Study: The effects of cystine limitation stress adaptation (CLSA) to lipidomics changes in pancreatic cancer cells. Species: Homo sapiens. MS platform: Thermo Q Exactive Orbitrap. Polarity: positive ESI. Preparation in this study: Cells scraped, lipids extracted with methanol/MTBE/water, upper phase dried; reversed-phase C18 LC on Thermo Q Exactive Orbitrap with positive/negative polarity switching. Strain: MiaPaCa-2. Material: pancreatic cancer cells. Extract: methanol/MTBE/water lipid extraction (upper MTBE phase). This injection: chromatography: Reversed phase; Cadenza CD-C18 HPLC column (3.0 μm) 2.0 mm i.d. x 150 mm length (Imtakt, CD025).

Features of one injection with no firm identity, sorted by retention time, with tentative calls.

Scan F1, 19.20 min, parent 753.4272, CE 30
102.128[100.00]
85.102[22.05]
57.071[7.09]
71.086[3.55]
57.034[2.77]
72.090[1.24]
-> Formula candidates: C49H57N2O5+ (75% of fragment height). By mass alone: 102.128 C6H16N+, 85.102 C6H13+.

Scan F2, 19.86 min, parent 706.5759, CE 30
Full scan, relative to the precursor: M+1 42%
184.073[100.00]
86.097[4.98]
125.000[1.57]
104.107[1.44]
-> C39H81NO7P+; most likely C39H80NO7P as [M+H]+. No structure assigned. Likely class: Glycerophospholipids. (p = 0.89).
Peaks: 184.073 C5H15NO4P+; 86.097 C5H12N+

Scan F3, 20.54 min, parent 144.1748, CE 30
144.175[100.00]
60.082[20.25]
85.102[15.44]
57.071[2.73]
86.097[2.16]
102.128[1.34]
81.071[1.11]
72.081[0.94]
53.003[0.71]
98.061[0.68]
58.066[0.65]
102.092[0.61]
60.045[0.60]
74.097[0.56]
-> Tentative composition C9H22N+. The call may need more than this one scan. (p = 0.84).
Peaks: 144.175 C9H22N+ (precursor); 102.128 C6H16N+ (C3H6 lost); 86.097 C5H12N+ (C4H10 lost); 85.102 C6H13+ (C3H9N lost); 72.081 C4H10N+ (C5H12 lost); 60.082 C3H10N+ (C6H12 lost); 57.071 C4H9+ (C5H13N lost)

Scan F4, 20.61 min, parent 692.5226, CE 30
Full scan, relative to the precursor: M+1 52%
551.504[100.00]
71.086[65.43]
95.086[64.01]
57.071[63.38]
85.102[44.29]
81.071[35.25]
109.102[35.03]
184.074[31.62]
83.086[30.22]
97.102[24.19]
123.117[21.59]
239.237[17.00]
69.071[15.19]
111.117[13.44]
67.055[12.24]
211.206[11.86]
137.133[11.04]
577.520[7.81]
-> Ion formula C37H75NO8P+; adduct and structure open. Likely class: Glycerophospholipids. This scan alone may not settle the call. (p = 0.98).
Peaks: 551.504 C35H67O4+; 239.237 C16H31O+; 211.206 C14H27O+; 184.074 C5H15NO4P+; 137.133 C10H17+; 123.117 C9H15+; 111.117 C8H15+; 109.102 C8H13+; 97.102 C7H13+; 95.086 C7H11+; 85.102 C6H13+; 83.086 C6H11+; 81.071 C6H9+; 71.086 C5H11+; 69.071 C5H9+; 67.055 C5H7+; 57.071 C4H9+

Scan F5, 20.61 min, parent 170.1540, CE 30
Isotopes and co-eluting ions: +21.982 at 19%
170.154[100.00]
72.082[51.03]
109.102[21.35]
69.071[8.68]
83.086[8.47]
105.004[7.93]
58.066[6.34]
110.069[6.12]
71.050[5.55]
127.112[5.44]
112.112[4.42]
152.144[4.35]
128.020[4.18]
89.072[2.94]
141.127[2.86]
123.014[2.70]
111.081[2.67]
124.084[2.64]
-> C10H20NO+; most likely C10H19NO as [M+H]+. No structure assigned. (p = 0.72).
Peaks: 170.154 C10H20NO+ (precursor); 152.144 C10H18N+ (H2O lost); 141.127 C9H17O+ (CH3N lost); 127.112 C8H15O+ (C2H5N lost); 112.112 C7H14N+ (C3H6O lost); 111.081 C7H11O+ (C3H9N lost); 109.102 C8H13+ (C2H7NO lost); 83.086 C6H11+ (C4H9NO lost); 72.082 C4H10N+ (C6H10O lost); 71.050 C4H7O+ (C6H13N lost); 69.071 C5H9+; 58.066 C3H8N+

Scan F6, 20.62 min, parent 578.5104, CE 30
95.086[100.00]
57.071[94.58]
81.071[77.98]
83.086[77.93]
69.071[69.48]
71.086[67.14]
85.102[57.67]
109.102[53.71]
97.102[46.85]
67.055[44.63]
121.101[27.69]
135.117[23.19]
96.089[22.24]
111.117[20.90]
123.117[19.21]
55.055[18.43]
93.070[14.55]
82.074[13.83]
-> By mass alone: 135.117 C10H15+, 123.117 C9H15+, 121.101 C9H13+, 111.117 C8H15+, 109.102 C8H13+, 97.102 C7H13+, 95.086 C7H11+, 93.070 C7H9+, 85.102 C6H13+, 83.086 C6H11+, 81.071 C6H9+.

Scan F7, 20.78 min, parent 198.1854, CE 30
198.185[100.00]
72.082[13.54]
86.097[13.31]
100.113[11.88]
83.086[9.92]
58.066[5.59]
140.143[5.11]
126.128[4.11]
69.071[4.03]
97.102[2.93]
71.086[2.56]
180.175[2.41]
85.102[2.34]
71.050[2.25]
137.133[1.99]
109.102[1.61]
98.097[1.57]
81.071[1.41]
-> C12H24NO+; most likely C12H23NO as [M+H]+. No structure assigned. (p = 0.87).
Peaks: 198.185 C12H24NO+ (precursor); 180.175 C12H22N+ (H2O lost); 140.143 C9H18N+ (C3H6O lost); 137.133 C10H17+ (C2H7NO lost); 126.128 C8H16N+ (C4H8O lost); 109.102 C8H13+ (C4H11NO lost); 100.113 C6H14N+ (C6H10O lost); 98.097 C6H12N+; 97.102 C7H13+; 86.097 C5H12N+; 85.102 C6H13+; 83.086 C6H11+; 81.071 C6H9+; 72.082 C4H10N+; 71.086 C5H11+; 71.050 C4H7O+; 69.071 C5H9+; 58.066 C3H8N+

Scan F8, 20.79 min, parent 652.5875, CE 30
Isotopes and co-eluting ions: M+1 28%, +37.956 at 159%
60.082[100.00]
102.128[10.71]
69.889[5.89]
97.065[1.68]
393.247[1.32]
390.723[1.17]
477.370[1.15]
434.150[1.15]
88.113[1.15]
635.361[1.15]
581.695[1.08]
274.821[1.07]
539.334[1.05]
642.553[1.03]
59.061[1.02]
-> Tentative composition C40H78NO5+. (p = 0.79).
Peaks: 102.128 C6H16N+; 60.082 C3H10N+

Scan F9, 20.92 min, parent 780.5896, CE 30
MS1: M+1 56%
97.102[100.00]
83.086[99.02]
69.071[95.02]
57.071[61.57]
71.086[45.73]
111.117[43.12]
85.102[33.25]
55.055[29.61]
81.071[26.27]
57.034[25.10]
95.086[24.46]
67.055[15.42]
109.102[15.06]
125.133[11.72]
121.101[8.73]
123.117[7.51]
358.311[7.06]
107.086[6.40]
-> Tentative composition C45H83NO7P+. (p = 0.86).
Peaks: 358.311 C24H40NO+; 125.133 C9H17+; 123.117 C9H15+; 121.101 C9H13+; 111.117 C8H15+; 109.102 C8H13+; 107.086 C8H11+; 97.102 C7H13+; 95.086 C7H11+; 85.102 C6H13+; 83.086 C6H11+; 81.071 C6H9+; 71.086 C5H11+; 69.071 C5H9+; 67.055 C5H7+; 57.071 C4H9+; 57.034 C3H5O+; 55.055 C4H7+

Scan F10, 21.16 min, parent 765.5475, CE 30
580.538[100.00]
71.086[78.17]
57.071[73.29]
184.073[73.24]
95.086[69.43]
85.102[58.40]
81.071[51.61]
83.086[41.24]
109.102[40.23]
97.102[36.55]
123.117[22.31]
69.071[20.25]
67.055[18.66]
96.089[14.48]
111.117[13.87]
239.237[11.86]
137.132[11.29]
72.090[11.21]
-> Ion formula C40H79NO10P+; adduct and structure open. Likely class: Glycerophospholipids. What was isolated is the M+1 isotope of that ion. (p = 0.98)

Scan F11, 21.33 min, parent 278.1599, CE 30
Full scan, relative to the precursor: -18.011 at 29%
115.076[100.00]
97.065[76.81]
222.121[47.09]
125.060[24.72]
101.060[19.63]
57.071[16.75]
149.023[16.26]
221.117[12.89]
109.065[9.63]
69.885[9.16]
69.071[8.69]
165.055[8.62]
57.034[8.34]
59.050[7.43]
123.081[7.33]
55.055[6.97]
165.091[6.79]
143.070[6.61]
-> C12H24NO6+; most likely C12H20O6 as [M+NH4]+. No structure assigned. (p = 0.79).
Peaks: 165.091 C10H13O2+; 165.055 C9H9O3+; 149.023 C8H5O3+; 143.070 C7H11O3+; 125.060 C7H9O2+; 123.081 C8H11O+; 115.076 C6H11O2+; 109.065 C7H9O+; 101.060 C5H9O2+; 97.065 C6H9O+; 69.071 C5H9+; 59.050 C3H7O+; 57.071 C4H9+; 57.034 C3H5O+; 55.055 C4H7+

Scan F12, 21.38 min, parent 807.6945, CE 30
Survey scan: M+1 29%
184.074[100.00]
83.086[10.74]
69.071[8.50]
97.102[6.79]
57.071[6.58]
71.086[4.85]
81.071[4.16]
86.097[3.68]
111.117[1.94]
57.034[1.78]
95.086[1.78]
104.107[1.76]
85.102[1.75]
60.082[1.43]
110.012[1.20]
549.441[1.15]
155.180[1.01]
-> Tentative composition C45H96N2O7P+. (p = 0.52).
Peaks: 184.074 C5H15NO4P+; 97.102 C7H13+; 83.086 C6H11+; 81.071 C6H9+; 71.086 C5H11+; 69.071 C5H9+; 57.071 C4H9+

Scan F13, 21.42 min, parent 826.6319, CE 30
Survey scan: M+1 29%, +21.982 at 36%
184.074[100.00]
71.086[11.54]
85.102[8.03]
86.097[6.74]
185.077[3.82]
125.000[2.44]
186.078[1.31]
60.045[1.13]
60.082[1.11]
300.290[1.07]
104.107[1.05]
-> Tentative composition C47H89NO8P+. Likely class: Glycerophospholipids. (p = 0.87).
Peaks: 184.074 C5H15NO4P+; 86.097 C5H12N+; 85.102 C6H13+; 71.086 C5H11+

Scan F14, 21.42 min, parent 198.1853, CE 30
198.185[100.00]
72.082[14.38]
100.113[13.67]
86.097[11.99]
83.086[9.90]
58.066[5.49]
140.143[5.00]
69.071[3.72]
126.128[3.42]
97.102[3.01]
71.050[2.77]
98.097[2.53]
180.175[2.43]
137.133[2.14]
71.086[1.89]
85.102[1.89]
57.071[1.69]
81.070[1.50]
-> C12H24NO+; most likely C12H23NO as [M+H]+. No structure assigned. (p = 0.87).
Peaks: 198.185 C12H24NO+ (precursor); 180.175 C12H22N+ (H2O lost); 140.143 C9H18N+ (C3H6O lost); 137.133 C10H17+ (C2H7NO lost); 126.128 C8H16N+ (C4H8O lost); 100.113 C6H14N+ (C6H10O lost); 98.097 C6H12N+; 97.102 C7H13+; 86.097 C5H12N+; 85.102 C6H13+; 83.086 C6H11+; 81.070 C6H9+; 72.082 C4H10N+; 71.086 C5H11+; 71.050 C4H7O+; 69.071 C5H9+; 58.066 C3H8N+; 57.071 C4H9+

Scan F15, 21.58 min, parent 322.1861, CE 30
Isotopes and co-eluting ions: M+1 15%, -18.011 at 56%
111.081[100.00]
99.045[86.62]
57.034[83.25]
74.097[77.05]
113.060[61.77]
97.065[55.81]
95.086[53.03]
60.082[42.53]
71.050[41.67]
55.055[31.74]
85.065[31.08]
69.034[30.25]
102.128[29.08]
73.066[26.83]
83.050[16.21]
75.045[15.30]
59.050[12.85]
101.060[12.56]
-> Tentative composition C14H28NO7+. (p = 0.76).
Peaks: 113.060 C6H9O2+; 111.081 C7H11O+; 101.060 C5H9O2+; 99.045 C5H7O2+; 97.065 C6H9O+; 95.086 C7H11+; 85.065 C5H9O+; 83.050 C5H7O+; 75.045 C3H7O2+; 73.066 C4H9O+; 71.050 C4H7O+; 69.034 C4H5O+; 59.050 C3H7O+; 57.034 C3H5O+; 55.055 C4H7+

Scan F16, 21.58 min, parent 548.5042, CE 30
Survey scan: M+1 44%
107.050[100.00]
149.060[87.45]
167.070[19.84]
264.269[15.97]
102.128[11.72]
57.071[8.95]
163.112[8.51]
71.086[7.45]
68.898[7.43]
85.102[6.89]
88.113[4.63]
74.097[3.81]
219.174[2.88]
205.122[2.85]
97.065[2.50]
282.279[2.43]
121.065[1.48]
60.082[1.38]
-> [M+NH4]+ of C35H62O3; probably Irganox 1076, CCCCCCCCCCCCCCCCCCOC(=O)CCc1cc(C(C)(C)C)c(O)c(C(C)(C)C)c1 or a near isomer. (p = 0.73).
Chance of each structure for C35H62O3 [M+NH4]+: Irganox 1076, CCCCCCCCCCCCCCCCCCOC(=O)CCc1cc(C(C)(C)C)c(O)c(C(C)(C)C)c1 0.39; not listed 0.61
Peaks: 264.269 C18H34N+; 167.070 C9H11O3+; 163.112 C11H15O+; 149.060 C9H9O2+; 107.050 C7H7O+; 85.102 C6H13+; 71.086 C5H11+; 57.071 C4H9+

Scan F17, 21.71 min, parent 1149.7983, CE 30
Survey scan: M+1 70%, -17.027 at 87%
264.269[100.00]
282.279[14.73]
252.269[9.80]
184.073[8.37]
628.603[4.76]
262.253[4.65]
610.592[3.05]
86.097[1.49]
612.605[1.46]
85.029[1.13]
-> Tentatively CCCCCCCC=CCC=CCCCCCCCCCCCC(=O)NC(COC1OC(CO)C(OC2OC(CO)C(OC3OC(CO)C(O)C(O)C3O)C(O)C2O)C(O)C1O)C(O)C=CCCCCCCCCCCCCC or a related isomer (C60H109NO18, [M+NH4]+). (p = 0.52).
Chance of each structure: CCCCCCCC=CCC=CCCCCCCCCCCCC(=O)NC(COC1OC(CO)C(OC2OC(CO)C(OC3OC(CO)C(O)C(O)C3O)C(O)C2O)C(O)C1O)C(O)C=CCCCCCCCCCCCCC as [M+NH4]+ 0.38; GA2 d18:1/22:0, CCCCCCCCCCCCCC=CC(O)C(COC1OC(CO)C(OC2OC(CO)C(OC3OC(CO)C(O)C(O)C3NC(C)=O)C(O)C2O)C(O)C1O)NC(=O)CCCCCCCCCCCCCCCCCCCCC as [M+H]+ 0.04; CCCCCCCCCCCCCC=CC(O)C(COC1OC(CO)C(OC2OC(CO)C(O)C(OC3OC(CO)C(O)C(O)C3NC(C)=O)C2O)C(O)C1O)NC(=O)CCCCCCCCCCCCCCCCCCCCC as [M+H]+ 0.03; not listed 0.55
Peaks: 282.279 C18H36NO+; 264.269 C18H34N+; 262.253 C18H32N+; 252.269 C17H34N+

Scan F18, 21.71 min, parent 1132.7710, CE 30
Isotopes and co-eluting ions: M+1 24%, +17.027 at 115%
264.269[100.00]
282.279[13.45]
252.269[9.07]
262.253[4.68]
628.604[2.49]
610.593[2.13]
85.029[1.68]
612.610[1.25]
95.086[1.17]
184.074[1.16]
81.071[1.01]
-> Tentative composition C60H110NO18+. Another ion of the same compound would help confirm this. (p = 0.89).
Peaks: 282.279 C18H36NO+; 264.269 C18H34N+; 262.253 C18H32N+; 252.269 C17H34N+

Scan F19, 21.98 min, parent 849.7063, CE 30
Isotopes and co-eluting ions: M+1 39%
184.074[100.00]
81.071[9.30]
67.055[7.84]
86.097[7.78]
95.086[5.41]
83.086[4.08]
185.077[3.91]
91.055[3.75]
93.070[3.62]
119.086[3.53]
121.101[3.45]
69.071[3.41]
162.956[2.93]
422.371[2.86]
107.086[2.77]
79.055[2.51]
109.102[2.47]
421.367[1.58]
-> By mass alone: 95.086 C7H11+, 86.097 C5H12N+, 81.071 C6H9+.

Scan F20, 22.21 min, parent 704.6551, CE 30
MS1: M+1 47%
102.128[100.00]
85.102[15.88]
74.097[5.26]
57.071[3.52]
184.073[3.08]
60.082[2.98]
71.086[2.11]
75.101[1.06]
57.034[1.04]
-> Formula candidates: C45H86NO4+ (72% of fragment height). By mass alone: 102.128 C6H16N+, 85.102 C6H13+, 74.097 C4H12N+.

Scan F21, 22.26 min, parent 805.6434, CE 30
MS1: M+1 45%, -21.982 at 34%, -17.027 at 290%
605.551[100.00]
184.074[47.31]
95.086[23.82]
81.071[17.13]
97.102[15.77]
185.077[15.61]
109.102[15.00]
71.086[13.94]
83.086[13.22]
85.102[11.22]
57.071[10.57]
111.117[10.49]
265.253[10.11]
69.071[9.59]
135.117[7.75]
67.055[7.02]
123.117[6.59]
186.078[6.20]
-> C44H90N2O8P+; most likely C44H86NO8P as [M+NH4]+. No structure assigned. Likely class: Glycerophospholipids. (p = 0.74).
Peaks: 605.551 C39H73O4+; 265.253 C18H33O+; 184.074 C5H15NO4P+; 135.117 C10H15+; 123.117 C9H15+; 111.117 C8H15+; 109.102 C8H13+; 97.102 C7H13+; 95.086 C7H11+; 85.102 C6H13+; 83.086 C6H11+; 81.071 C6H9+; 71.086 C5H11+; 69.071 C5H9+; 67.055 C5H7+; 57.071 C4H9+

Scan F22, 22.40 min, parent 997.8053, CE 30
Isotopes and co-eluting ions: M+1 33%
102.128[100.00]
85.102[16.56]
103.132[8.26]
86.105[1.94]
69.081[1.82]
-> Ion formula C65H106NO6+; adduct and structure open. What was isolated is the M+1 isotope of that ion. (p = 0.90)

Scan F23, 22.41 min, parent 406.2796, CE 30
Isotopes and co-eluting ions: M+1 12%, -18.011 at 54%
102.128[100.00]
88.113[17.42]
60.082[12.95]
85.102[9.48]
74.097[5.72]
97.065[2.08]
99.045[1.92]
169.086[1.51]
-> Formula candidates: C20H40NO7+ (78% of fragment height). By mass alone: 102.128 C6H16N+, 88.113 C5H14N+, 85.102 C6H13+.

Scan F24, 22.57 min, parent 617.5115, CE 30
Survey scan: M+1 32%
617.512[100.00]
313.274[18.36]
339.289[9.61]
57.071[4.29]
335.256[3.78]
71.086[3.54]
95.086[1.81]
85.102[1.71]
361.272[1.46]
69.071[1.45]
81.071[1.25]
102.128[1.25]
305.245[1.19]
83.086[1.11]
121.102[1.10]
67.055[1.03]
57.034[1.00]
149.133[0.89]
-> Tentative composition C37H70NaO5+.
Peaks: 617.512 C37H70NaO5+ (precursor); 361.272 C21H38NaO3+; 339.289 C21H39O3+; 335.256 C19H36NaO3+; 313.274 C19H37O3+; 305.245 C18H34NaO2+; 149.133 C11H17+; 121.102 C9H13+; 95.086 C7H11+; 85.102 C6H13+; 83.086 C6H11+; 81.071 C6H9+; 71.086 C5H11+; 69.071 C5H9+; 67.055 C5H7+; 57.071 C4H9+; 57.034 C3H5O+

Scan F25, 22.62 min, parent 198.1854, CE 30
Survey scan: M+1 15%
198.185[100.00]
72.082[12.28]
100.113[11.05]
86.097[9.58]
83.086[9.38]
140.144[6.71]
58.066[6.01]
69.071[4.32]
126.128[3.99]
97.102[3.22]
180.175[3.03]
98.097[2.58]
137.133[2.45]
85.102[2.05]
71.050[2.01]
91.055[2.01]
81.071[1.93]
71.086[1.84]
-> C12H24NO+; most likely C12H23NO as [M+H]+. No structure assigned. (p = 0.87).
Peaks: 198.185 C12H24NO+ (precursor); 180.175 C12H22N+ (H2O lost); 140.144 C9H18N+ (C3H6O lost); 137.133 C10H17+ (C2H7NO lost); 126.128 C8H16N+ (C4H8O lost); 100.113 C6H14N+ (C6H10O lost); 98.097 C6H12N+; 97.102 C7H13+; 91.055 C7H7+; 86.097 C5H12N+; 85.102 C6H13+; 83.086 C6H11+; 81.071 C6H9+; 72.082 C4H10N+; 71.086 C5H11+; 71.050 C4H7O+; 69.071 C5H9+; 58.066 C3H8N+
